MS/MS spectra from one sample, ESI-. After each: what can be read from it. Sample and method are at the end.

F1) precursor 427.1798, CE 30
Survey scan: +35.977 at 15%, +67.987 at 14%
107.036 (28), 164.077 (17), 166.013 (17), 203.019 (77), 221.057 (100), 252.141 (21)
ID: Tentative formulas, best first: C22H27N4O3S- (score 0.26, explains 100%). RT = 2.5 min

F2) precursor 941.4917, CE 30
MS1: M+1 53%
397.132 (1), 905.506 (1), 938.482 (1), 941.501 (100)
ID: Best ion formula, uncertain: C49H79ClO13P-. This ion alone may not settle the call. RT = 2.6 min

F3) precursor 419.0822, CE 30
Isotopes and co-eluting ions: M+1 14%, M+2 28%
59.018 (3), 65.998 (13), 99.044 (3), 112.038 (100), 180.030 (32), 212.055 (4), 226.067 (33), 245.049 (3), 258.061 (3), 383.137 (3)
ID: Tentative formulas, best first: C17H15N4O9- (score 0.33, explains 92%). RT = 2.6 min

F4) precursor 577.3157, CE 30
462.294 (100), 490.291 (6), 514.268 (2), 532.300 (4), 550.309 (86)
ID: Best ion formula, uncertain: C28H50O10P-. This ion alone may not settle the call. Confidence 0.68. RT = 2.6 min

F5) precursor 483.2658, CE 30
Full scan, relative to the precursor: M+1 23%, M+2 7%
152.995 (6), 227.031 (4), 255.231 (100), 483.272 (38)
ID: Tentatively the lipid LPG 16:0 (C22H45O9P, [M-H]-). Confidence 0.65. RT = 2.6 min.
Annotated peaks: 483.272: C22H44O9P- precursor; 255.231: C16H31O2-; 227.031: C6H12O7P-; 152.995: C3H6O5P-

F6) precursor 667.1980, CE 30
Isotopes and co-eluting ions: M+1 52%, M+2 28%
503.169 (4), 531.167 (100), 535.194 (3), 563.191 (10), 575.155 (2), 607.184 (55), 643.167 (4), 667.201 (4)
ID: Best ion formula, uncertain: C34H35O14-. Confidence 0.57. RT = 2.6 min.
Annotated peaks: 667.201: C34H35O14- precursor; 607.184: C32H31O12-; 563.191: C31H31O10-
Structure candidates for C34H36O14 [M-H]-, most likely first: 0.13 COC(=O)c1c(O)c2c(c(-c3c4c(c(O)c5c(OC)cc(OC)cc35)COC(C)C4O)c1C=C(OC)C(=O)O)C(OC(C)=O)C(C)OC2; 0.04 Dongtinganthracene A, COC(=O)c1c(O)c2c(c(-c3c4c(c(O)c5c(OC)cc(OC)cc35)COC(C)C4OC(C)=O)c1C=C(OC)C(=O)O)C(O)C(C)OC2; 0.83 other

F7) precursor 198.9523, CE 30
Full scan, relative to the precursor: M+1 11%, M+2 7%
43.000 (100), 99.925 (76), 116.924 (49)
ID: Reads as inorganic or metal-containing ion. A better scan would help confirm this. Confidence 0.78. RT = 2.7 min

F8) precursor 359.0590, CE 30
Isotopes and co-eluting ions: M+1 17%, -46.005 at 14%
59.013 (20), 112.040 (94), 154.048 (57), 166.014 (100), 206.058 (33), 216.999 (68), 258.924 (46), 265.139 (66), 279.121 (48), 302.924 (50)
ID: Fragments with one fitting formula: 59.013 C2H3O2-. RT = 2.7 min

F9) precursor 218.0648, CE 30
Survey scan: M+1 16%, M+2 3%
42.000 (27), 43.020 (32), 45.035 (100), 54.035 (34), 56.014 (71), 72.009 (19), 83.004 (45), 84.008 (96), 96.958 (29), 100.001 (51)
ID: C8H12NO6-; most likely C8H13NO6 as [M-H]-. No structure assigned. Class: Carboxylic acids and derivatives. Confidence 0.87. RT = 2.7 min.
Annotated peaks: 84.008: C3H2NO2-; 72.009: C2H2NO2-; 56.014: C2H2NO-; 54.035: C3H4N-; 45.035: C2H5O-; 43.020: C2H3O-; 42.000: CNO-
Structure candidates for C8H13NO6 [M-H]-, most likely first: 0.19 CCOC(=O)C(=O)NC(C(=O)O)C(C)O (in silico); 0.81 other

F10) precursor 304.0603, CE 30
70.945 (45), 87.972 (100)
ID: Reads as inorganic or metal-containing ion. A better scan would help confirm this. Confidence 0.78. RT = 2.7 min

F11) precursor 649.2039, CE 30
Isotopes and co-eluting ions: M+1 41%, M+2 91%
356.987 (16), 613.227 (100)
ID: Tentative formulas, best first: C25H42ClO17- (score 0.11, explains 85%). Precursor loses HCl to 613.227. RT = 2.8 min

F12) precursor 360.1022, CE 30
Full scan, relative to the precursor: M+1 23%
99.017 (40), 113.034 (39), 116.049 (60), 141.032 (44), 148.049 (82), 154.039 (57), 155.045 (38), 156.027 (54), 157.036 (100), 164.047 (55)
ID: Fragments with one fitting formula: 113.034 C4H5N2O2-. RT = 2.8 min

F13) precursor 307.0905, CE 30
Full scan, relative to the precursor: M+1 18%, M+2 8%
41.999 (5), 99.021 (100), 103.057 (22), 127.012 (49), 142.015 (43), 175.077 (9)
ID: Tentative formulas, best first: C14H15N2O6- (score 0.25, explains 100%). RT = 2.8 min

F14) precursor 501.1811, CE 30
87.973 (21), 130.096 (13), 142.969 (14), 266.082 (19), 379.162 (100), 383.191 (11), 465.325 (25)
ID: Unknown. The spectrum may be mixed. RT = 2.8 min

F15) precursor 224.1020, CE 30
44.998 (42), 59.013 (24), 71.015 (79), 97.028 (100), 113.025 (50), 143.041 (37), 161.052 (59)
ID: Fragments with one fitting formula: 113.025 C5H5O3-, 71.015 C3H3O2-, 59.013 C2H3O2-. Commonly read as 113.025 (hexuronic acid or hexose fragment), though other structures fit. The spectrum may be mixed. RT = 2.8 min

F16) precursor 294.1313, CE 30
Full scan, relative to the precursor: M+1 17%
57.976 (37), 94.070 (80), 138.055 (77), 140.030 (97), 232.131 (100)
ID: Best ion formula, uncertain: C15H20NO5-. A better scan would help confirm this. Some main peaks are unassigned, so the spectrum may be mixed. RT = 2.8 min

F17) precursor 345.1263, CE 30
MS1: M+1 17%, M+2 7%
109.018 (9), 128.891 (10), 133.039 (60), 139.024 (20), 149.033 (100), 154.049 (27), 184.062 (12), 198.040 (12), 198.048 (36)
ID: Tentative formulas, best first: C14H21N2O8- (score 0.13, explains 93%). RT = 2.8 min

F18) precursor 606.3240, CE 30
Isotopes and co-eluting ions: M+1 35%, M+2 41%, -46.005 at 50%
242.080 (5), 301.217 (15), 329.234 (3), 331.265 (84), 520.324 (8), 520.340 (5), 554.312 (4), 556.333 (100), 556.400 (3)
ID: Tentative formulas, best first: C32H48NO10- (score 0.23, explains 91%). RT = 2.9 min

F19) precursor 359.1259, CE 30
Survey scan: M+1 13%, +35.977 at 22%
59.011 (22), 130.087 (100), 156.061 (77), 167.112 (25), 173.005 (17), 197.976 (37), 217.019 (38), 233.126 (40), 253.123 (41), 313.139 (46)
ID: Best ion formula, uncertain: C16H20N2NaO6-. This ion alone may not settle the call. RT = 2.9 min

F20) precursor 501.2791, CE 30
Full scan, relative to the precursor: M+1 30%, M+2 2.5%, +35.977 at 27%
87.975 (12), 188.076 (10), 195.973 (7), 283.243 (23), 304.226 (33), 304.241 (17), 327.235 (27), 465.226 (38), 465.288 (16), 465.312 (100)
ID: Best ion formula, uncertain: C29H41O7-. A better scan would help confirm this. RT = 2.9 min

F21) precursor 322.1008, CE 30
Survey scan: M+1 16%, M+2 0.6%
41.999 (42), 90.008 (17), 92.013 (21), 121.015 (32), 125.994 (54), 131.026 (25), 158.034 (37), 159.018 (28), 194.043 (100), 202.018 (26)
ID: Tentative formulas, best first: C14H16N3O6- (score 0.09, explains 96%). RT = 2.9 min

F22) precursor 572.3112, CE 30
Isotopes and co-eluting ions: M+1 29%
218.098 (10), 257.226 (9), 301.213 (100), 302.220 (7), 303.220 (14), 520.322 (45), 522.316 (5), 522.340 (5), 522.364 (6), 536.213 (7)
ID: Unknown. RT = 3.0 min

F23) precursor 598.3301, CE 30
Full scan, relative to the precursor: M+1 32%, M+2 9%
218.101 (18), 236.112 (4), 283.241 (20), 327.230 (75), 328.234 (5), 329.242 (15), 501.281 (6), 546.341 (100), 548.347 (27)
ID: Tentative formulas, best first: C33H48N3O5S- (score 0.09, explains 100%). RT = 3.0 min

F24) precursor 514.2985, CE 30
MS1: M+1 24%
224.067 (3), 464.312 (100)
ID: C24H50ClNO6P-; most likely C24H50NO6P as [M+Cl]-. No structure assigned. Confidence 0.71. RT = 3.0 min

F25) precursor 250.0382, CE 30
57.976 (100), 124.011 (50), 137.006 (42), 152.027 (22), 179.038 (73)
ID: No annotation. RT = 3.0 min

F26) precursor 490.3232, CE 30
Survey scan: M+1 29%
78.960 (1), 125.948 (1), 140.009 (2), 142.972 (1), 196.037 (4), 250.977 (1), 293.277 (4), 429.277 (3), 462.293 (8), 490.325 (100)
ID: The ion is C25H49NO6P-. Class: Glycerophospholipids. A better scan would help confirm this. Confidence 0.94. RT = 3.0 min.
Annotated peaks: 490.325: C25H49NO6P- precursor; 462.293: C23H45NO6P-; 429.277: C23H42O5P-; 196.037: C5H11NO5P-; 78.960: O3P-

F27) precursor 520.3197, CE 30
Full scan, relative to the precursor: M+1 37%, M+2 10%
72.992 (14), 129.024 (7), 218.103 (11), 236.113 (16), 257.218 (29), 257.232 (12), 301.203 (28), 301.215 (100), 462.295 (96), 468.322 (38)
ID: Tentative formulas, best first: C28H46N3O4S- (score 0.13, explains 95%). Fragments with one fitting formula: 72.992 C2HO3-. RT = 3.0 min

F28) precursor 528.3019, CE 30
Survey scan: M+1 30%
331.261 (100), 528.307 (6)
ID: Probably LPE 22:4, C27H48NO7P, as [M-H]-. Confidence 0.72. RT = 3.0 min.
Annotated peaks: 528.307: C27H47NO7P- precursor; 331.261: C22H35O2-

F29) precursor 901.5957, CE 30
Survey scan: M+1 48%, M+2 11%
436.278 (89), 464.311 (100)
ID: Best ion formula, uncertain: C44H91N2O12P2-. This ion alone may not settle the call. Confidence 0.65. RT = 3.0 min

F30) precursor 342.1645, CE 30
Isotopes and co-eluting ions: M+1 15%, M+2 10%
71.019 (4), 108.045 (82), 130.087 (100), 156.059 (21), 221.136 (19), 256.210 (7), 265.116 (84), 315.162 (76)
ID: Tentative formulas, best first: C13H29NO7P- (score 0.11, explains 74%); C15H24N3O6- (score 0.08, explains 74%). RT = 3.0 min

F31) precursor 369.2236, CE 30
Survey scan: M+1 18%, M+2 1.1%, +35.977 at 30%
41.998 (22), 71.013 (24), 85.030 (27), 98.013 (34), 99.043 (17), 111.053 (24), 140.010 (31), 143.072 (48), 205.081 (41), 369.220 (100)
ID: Fragments with one fitting formula: 85.030 C4H5O2-, 71.013 C3H3O2-. RT = 3.0 min

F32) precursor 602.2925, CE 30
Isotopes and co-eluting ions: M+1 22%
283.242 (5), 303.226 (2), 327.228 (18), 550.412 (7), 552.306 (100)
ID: Tentatively the lipid LPC 22:6 (C30H50NO7P, [M+Cl]-). Confidence 0.56. RT = 3.0 min.
Annotated peaks: 283.242: C21H31-

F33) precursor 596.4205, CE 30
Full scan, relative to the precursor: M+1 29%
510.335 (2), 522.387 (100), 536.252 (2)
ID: Best ion formula, uncertain: C30H63NO8P-. Confidence 0.61. RT = 3.1 min.
Annotated peaks: 522.387: C27H57NO6P-
Structure candidates for C28H60NO6P [M+CH3COO]-, most likely first: 0.23 CCCCCCCCCCCCCCCCCCOCC(COP(=O)([O-])OCC[N+](C)(C)C)OCC; 0.08 CC(C)CCCC(C)CCCC(C)CCCC(C)CCC(OP(=O)([O-])OCC[N+](C)(C)C)C(O)CO; 0.69 other

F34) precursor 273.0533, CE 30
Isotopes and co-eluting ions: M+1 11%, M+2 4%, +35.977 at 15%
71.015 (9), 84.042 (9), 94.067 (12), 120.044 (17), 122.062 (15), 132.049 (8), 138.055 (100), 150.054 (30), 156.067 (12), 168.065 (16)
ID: Tentative formulas, best first: C10H13N2O5S- (score 0.67, explains 91%). Top candidate: [M-H]- of C10H14N2O5S. Under C10H13N2O5S-: peaks explained: 168.065 C8H10NO3-, 156.067 C7H10NO3-, 150.054 C8H8NO2-, 138.055 C7H8NO2-, 132.049 C5H10NOS-, 122.062 C7H8NO-, 120.044 C7H6NO-, 94.067 C6H8N-, 71.015 C3H3O2-. RT = 3.1 min

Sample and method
Mass spectrometer: ABI Sciex 6600 TripleTOF
Study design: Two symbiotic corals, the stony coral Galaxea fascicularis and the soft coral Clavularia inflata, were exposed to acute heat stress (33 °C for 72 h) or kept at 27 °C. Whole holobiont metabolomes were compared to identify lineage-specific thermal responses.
Run details: method: HILIC, negative mode; run type: pooled QC; chromatography: HILIC; ACQUITY UPLC BEH Amide (100 x 2.1mm,1.7um); material: Holobiont; sample source: holobiont
Study: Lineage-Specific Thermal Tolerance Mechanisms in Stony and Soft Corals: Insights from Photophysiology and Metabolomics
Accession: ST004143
